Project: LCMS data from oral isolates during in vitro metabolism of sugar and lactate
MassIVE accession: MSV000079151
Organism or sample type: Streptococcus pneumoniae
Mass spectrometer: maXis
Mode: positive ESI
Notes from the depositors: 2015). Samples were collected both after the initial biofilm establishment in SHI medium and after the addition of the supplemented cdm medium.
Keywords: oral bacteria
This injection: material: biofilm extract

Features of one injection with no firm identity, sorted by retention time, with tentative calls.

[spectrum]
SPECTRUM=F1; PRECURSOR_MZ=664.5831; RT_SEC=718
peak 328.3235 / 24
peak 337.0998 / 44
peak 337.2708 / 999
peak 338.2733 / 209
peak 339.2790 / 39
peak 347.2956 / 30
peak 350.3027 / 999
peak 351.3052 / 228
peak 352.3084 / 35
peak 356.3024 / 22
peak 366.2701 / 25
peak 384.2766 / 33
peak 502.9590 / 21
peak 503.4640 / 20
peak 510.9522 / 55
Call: A weak lead: Cer 39:0;O4, C39H79NO5, [M+Na]+.

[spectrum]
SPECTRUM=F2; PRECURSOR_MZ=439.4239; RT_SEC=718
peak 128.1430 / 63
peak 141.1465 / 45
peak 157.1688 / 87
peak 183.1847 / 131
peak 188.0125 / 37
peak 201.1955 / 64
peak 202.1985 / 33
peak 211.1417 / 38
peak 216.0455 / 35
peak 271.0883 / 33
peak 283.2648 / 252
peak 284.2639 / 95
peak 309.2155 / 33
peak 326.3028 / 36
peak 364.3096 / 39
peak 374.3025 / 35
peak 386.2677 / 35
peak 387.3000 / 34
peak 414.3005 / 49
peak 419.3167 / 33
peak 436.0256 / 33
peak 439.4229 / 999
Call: Low-mass fragments fit 157.1688 C9H21N2+, 128.1430 C8H18N+.

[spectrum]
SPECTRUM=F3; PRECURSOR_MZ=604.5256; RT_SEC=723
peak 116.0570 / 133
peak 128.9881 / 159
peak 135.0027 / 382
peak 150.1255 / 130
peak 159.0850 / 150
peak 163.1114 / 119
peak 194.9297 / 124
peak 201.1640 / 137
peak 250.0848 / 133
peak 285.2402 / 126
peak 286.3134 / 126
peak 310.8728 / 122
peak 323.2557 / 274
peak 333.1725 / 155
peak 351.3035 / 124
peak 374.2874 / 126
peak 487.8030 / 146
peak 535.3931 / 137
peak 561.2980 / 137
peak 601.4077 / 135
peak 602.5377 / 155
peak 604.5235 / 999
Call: Ion formula probably C36H71NNaO4+. Another ion of the same compound would help confirm this. Some main peaks are unassigned, so the spectrum may be mixed.

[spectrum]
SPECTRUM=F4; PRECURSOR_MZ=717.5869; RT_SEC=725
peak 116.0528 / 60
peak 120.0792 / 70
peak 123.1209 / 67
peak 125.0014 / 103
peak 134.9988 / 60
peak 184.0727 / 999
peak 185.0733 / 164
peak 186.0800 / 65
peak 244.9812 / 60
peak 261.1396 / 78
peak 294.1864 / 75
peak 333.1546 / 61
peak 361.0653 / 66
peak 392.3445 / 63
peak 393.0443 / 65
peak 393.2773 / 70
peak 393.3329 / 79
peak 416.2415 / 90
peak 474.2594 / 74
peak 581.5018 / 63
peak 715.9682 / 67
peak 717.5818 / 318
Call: Ion formula probably C40H82N2O6P+.
Fragment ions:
120.0792 C8H10N+
184.0727 C5H15NO4P+
294.1864 C20H24NO+
717.5818 C40H82N2O6P+ (precursor)

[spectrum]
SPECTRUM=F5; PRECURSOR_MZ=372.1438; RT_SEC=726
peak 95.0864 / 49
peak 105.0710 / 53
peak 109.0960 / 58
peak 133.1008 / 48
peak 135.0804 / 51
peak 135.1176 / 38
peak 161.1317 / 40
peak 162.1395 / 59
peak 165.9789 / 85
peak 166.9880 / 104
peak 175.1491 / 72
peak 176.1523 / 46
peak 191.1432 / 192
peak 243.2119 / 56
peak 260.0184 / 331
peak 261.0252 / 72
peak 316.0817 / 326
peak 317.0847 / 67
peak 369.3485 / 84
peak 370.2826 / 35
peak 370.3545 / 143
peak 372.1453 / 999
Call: Mass differences fit C4H8 to 316.0817. Low-mass fragments fit 135.1176 C10H15+, 95.0864 C7H11+.

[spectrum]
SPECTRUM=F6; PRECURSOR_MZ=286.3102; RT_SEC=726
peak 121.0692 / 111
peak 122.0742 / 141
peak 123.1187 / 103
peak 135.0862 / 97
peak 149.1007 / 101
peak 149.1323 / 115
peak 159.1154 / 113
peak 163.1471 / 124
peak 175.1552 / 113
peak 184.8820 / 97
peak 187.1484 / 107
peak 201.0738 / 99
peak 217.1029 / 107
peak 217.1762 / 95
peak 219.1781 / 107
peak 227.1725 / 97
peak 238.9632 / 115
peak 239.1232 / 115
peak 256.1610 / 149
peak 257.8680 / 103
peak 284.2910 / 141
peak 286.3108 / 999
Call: Ion formula probably C18H40NO+. This scan alone may not settle the call. Some main peaks are unassigned, so the spectrum may be mixed.

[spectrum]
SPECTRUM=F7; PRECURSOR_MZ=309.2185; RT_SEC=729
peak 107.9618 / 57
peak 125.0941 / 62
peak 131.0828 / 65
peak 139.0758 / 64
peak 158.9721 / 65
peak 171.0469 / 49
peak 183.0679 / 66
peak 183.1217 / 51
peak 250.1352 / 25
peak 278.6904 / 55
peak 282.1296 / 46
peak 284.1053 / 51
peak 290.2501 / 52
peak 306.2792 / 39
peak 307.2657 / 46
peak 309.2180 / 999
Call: The ion is C20H30NaO+. Another ion of the same compound would help confirm this.

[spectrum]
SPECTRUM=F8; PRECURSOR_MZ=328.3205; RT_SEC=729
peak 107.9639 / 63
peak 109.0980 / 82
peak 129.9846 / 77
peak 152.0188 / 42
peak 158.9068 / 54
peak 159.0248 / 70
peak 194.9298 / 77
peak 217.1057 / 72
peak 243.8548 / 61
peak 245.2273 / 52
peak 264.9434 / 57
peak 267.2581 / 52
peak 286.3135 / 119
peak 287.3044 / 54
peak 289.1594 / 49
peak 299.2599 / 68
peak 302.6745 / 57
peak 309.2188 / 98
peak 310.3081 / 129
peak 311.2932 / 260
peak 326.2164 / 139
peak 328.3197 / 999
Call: The ion is C20H42NO2+.

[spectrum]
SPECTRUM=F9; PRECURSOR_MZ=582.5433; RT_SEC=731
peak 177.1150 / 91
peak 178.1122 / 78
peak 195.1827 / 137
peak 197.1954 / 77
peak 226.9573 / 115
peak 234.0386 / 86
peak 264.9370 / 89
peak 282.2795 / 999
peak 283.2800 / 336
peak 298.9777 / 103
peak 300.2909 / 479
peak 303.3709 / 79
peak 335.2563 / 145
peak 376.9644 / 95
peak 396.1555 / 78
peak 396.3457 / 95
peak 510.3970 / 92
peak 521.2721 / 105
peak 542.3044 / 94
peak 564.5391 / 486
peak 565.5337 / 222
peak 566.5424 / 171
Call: Likely the lipid Cer 36:1;O3 (C36H71NO4, [M+H]+).
Fragment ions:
282.2795 C18H36NO+
300.2909 C18H38NO2+
396.3457 C24H46NO3+
564.5391 C36H70NO3+ (H2O lost)

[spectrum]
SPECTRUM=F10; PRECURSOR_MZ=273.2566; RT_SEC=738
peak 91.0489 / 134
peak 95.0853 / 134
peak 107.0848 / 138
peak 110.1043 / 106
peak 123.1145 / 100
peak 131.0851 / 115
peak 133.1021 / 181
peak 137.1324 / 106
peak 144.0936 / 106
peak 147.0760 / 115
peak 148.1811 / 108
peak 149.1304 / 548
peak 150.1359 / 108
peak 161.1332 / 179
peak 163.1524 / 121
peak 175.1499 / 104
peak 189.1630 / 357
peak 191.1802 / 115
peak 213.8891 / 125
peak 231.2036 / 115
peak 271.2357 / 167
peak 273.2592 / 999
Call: Ion formula probably C20H33+.

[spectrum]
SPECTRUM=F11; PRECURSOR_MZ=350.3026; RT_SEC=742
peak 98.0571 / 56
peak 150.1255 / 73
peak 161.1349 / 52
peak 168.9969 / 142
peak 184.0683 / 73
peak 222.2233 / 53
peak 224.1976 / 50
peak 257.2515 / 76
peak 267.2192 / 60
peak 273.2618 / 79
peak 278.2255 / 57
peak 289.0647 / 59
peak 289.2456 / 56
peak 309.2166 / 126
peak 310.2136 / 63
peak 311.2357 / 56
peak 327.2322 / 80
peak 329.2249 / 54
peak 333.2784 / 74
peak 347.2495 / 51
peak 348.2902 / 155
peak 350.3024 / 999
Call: Ion formula probably C22H40NO2+. This scan alone may not settle the call.

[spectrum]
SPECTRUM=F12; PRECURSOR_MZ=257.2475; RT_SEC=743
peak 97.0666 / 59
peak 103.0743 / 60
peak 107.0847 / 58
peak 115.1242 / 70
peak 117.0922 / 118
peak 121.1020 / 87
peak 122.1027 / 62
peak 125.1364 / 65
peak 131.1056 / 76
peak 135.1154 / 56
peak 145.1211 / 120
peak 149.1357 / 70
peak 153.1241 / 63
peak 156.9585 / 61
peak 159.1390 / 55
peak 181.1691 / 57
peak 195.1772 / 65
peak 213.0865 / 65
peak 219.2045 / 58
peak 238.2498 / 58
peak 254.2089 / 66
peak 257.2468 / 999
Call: Ion formula probably C16H33O2+.

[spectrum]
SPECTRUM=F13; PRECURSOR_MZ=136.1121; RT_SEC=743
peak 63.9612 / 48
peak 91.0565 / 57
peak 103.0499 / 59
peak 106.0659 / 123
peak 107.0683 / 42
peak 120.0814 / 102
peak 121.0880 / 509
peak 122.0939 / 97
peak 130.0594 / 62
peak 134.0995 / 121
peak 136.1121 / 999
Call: The ion is C9H14N+. This scan alone may not settle the call.
Fragment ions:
106.0659 C7H8N+ (C2H6 lost)
120.0814 C8H10N+ (CH4 lost)
136.1121 C9H14N+ (precursor)

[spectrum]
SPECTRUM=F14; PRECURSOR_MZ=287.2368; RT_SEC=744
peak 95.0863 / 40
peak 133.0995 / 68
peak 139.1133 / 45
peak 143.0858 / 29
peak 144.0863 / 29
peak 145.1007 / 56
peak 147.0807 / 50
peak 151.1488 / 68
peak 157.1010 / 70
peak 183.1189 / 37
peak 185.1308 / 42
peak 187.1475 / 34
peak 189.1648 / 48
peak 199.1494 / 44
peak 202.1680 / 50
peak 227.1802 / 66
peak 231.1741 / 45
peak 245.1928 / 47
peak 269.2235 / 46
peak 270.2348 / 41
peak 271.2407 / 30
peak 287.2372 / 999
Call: Ion formula probably C20H31O+.
Fragment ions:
95.0863 C7H11+
133.0995 C10H13+
139.1133 C9H15O+
143.0858 C11H11+
145.1007 C11H13+
147.0807 C10H11O+
151.1488 C11H19+
157.1010 C12H13+
185.1308 C14H17+
187.1475 C14H19+
189.1648 C14H21+ (C6H10O lost)
199.1494 C15H19+ (C5H12O lost)
227.1802 C17H23+ (C3H8O lost)
231.1741 C16H23O+ (C4H8 lost)
269.2235 C20H29+ (H2O lost)
287.2372 C20H31O+ (precursor)

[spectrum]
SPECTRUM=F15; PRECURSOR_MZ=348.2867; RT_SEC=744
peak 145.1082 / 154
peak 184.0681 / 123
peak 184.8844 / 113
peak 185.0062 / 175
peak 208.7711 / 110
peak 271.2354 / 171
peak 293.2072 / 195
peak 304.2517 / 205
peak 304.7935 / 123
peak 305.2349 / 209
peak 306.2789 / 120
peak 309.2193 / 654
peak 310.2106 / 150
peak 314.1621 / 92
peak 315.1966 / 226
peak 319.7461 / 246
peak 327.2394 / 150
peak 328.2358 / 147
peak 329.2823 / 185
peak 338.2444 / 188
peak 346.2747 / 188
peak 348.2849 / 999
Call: Ion formula probably C20H39NNaO2+. Another ion of the same compound would help confirm this. Some main peaks are unassigned, so the spectrum may be mixed.

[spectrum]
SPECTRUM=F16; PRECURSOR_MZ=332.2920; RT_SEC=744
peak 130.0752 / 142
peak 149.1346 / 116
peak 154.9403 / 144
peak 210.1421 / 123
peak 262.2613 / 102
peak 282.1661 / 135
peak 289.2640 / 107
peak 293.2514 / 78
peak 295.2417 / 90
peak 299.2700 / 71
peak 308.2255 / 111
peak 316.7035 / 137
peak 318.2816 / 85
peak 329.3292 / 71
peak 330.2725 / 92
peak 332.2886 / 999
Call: Ion formula probably C20H39NNaO+. Another ion of the same compound would help confirm this.

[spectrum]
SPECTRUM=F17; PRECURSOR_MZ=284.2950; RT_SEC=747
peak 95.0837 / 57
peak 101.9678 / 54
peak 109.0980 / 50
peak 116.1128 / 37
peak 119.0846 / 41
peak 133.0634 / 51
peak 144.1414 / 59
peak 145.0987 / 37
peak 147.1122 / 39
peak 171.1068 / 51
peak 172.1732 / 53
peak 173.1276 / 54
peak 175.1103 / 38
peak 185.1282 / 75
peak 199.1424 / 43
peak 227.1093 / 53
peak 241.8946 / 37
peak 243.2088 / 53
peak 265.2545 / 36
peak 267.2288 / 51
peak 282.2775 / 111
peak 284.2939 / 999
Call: Ion formula probably C18H38NO+.

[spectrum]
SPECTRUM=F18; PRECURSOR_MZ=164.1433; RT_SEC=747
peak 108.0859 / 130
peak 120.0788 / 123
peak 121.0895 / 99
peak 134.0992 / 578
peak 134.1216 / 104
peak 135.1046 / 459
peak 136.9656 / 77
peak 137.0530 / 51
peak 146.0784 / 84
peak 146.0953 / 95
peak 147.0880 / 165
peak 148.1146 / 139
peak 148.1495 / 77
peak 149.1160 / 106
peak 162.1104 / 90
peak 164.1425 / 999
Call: The ion is C11H18N+. This scan alone may not settle the call.

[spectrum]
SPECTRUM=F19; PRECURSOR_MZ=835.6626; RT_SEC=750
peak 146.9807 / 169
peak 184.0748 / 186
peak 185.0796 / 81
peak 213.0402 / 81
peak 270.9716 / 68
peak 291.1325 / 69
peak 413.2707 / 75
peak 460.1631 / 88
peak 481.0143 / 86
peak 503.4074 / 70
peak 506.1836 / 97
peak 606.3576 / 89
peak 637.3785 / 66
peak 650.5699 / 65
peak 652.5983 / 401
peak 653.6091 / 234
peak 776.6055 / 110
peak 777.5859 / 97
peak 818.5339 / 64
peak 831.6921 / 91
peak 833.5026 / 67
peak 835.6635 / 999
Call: Ion formula probably C49H92N2O6P+. This scan alone may not settle the call.

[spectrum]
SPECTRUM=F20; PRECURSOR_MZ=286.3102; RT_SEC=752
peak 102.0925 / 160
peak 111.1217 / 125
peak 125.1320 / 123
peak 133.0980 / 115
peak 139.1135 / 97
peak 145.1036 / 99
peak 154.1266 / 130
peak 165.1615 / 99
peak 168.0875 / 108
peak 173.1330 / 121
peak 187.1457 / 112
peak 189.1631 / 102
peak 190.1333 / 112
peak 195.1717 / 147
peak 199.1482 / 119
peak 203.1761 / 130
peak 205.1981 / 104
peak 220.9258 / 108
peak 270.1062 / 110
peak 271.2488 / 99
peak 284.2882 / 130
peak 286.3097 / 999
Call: Ion formula probably C18H40NO+. This scan alone may not settle the call.

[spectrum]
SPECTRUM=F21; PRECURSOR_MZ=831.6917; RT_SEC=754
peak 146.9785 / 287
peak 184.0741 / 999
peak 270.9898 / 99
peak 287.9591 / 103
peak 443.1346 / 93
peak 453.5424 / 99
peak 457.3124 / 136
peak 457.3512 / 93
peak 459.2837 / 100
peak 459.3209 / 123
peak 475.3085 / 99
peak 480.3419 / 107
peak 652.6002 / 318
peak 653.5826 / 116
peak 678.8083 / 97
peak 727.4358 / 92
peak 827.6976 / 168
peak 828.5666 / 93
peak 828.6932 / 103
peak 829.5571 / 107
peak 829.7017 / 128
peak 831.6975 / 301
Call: Ion formula probably C47H96N2O7P+. This scan alone may not settle the call.
Fragment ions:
480.3419 C24H51NO6P+
831.6975 C47H96N2O7P+ (precursor)

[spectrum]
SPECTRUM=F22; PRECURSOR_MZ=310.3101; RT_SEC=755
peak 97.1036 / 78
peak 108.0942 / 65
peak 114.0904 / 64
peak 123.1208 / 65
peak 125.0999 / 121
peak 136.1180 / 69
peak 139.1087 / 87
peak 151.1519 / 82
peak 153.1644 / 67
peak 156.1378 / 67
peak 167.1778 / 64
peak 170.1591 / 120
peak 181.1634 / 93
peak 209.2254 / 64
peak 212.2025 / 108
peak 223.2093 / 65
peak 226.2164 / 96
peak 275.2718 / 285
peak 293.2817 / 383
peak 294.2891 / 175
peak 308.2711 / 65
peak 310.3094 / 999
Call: A weak lead: FA 20:1 amide, C20H39NO, [M+H]+. This scan alone may not settle the call.
Fragment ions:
114.0904 C6H12NO+
153.1644 C11H21+
156.1378 C9H18NO+
167.1778 C12H23+
209.2254 C15H29+
212.2025 C13H26NO+ (C7H14 lost)
226.2164 C14H28NO+ (C6H12 lost)
275.2718 C20H35+ (H2O + NH3 lost)
293.2817 C20H37O+ (NH3 lost)
310.3094 C20H40NO+ (precursor)
